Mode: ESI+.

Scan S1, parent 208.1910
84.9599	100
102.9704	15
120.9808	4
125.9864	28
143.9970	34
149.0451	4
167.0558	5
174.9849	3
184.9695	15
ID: Tentative composition C10H26NO3+. This spectrum alone may not be enough to confirm it. Some main peaks are unassigned, so the spectrum may be mixed. It comes off at 3.0 min.

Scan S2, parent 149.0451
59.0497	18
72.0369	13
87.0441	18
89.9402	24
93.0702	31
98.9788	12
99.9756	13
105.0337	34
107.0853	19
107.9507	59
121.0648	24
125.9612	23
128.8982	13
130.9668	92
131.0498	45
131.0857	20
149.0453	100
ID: Not annotated. It comes off at 3.1 min.

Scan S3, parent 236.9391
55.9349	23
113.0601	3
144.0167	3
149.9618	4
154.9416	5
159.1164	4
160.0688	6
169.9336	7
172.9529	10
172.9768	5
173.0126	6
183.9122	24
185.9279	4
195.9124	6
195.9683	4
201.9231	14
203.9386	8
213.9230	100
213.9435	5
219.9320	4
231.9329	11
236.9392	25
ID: Likely inorganic or metal-containing ion. Confidence 0.80. It comes off at 3.1 min.

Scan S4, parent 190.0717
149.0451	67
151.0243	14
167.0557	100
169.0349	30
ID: Likely siloxane background ion. Confidence 0.95. It comes off at 3.1 min.

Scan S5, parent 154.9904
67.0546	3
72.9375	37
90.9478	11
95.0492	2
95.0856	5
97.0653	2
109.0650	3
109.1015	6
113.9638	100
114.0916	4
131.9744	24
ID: Likely inorganic or metal-containing ion. Confidence 0.80. It comes off at 3.2 min.

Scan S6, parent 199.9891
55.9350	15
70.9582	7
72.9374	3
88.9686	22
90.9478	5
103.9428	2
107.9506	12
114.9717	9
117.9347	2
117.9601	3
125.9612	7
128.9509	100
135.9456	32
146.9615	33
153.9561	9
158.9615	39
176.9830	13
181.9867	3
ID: Likely inorganic or metal-containing ion. Confidence 0.80. It comes off at 3.3 min.

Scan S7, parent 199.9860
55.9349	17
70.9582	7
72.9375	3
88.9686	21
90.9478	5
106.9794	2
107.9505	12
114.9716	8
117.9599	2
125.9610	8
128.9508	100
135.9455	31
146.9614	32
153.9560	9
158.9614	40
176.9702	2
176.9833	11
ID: Likely inorganic or metal-containing ion. Confidence 0.80. It comes off at 3.5 min.

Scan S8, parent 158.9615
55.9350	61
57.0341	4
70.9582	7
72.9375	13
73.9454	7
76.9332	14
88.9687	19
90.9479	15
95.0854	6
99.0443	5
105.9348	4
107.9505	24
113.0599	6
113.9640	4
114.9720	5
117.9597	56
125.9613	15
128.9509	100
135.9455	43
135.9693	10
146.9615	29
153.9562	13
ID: Likely inorganic or metal-containing ion. Confidence 0.80. It comes off at 3.6 min.

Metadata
Organism or sample type: Mus musculus
MS platform: Q Exactive
Preparation in this study: Microflow LC on a Q Exactive.
Study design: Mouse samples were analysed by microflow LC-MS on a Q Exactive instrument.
Method: microflow LC, Q Exactive
Dataset: 07192021 samples QE data
Tags: mouse
Accession: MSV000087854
